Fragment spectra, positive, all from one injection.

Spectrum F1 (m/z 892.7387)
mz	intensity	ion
67.0549	86	C5H7+
69.0706	36	C5H9+
79.0548	49	C6H7+
81.0705	100	C6H9+
83.0861	29	C6H11+
91.0547	38	C7H7+
93.0703	69	C7H9+
95.0859	92	C7H11+
97.1016	18	C7H13+
105.0702	23	C8H9+
107.0858	32	C8H11+
109.1014	40	C8H13+
119.0855	22	C9H11+
121.1013	39	C9H13+
123.1169	19	C9H15+
133.1012	22	C10H13+
135.1168	23	C10H15+
261.2206	19
576.5059	22
595.4691	34
597.4875	60	C39H65O4+
599.5029	24
Interpretation: Ion C57H98NO6+, likely [M+NH4]+ of C57H94O6; structure open. Observed at 17.5 min.

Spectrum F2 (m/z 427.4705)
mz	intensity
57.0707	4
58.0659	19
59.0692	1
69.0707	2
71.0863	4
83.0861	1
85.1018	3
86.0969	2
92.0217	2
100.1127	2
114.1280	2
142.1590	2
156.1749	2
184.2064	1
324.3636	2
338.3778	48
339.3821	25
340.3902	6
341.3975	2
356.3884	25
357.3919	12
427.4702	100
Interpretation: Best ion formula, uncertain: C28H60NO+. The selected precursor is its M+1 isotope peak. Observed at 17.8 min.

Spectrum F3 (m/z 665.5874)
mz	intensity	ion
57.0706	20	C4H9+
67.0550	14	C5H7+
69.0704	18	C5H9+
71.0862	18	C5H11+
81.0704	42	C6H9+
83.0860	20	C6H11+
95.0859	30	C7H11+
97.1017	16	C7H13+
109.1014	26	C8H13+
123.1170	15	C9H15+
133.1011	13	C10H13+
135.1169	23	C10H15+
147.1167	21	C11H15+
149.1325	16	C11H17+
161.1324	29	C12H17+
175.1485	16	C13H19+
279.2330	12	C18H31O2+
367.3364	19	C27H43+
369.3512	100
370.3549	14
385.3443	14
496.2672	15
Interpretation: Composition C45H77O3+; not identified further. Observed at 17.8 min.

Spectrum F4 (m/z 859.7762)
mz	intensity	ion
67.0550	47	C5H7+
69.0705	47	C5H9+
71.0863	35	C5H11+
79.0550	9	C6H7+
81.0705	62	C6H9+
83.0861	48	C6H11+
85.1016	26	C6H13+
93.0705	19	C7H9+
95.0860	77	C7H11+
97.1016	28	C7H13+
109.1015	41	C8H13+
111.1172	7	C8H15+
121.1013	32	C9H13+
123.1172	8	C9H15+
135.1165	35	C10H15+
264.2675	6
265.2502	6
577.5183	100
578.5190	8
579.5402	6
603.5339	63
859.7696	46	C55H103O6+ (precursor)
Interpretation: Composition C55H103O6+; not identified further. Observed at 18.9 min.

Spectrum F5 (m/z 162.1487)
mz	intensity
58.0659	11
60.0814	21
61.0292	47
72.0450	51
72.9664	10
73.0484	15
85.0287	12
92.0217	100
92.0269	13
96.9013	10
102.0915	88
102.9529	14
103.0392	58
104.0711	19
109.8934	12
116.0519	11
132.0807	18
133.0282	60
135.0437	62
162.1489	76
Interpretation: Ion C8H20NO2+, likely [M+H]+ of C8H19NO2; structure open. Observed at 21.4 min.

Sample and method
Species: Homo sapiens
MS platform: Q-Exactive MS
Study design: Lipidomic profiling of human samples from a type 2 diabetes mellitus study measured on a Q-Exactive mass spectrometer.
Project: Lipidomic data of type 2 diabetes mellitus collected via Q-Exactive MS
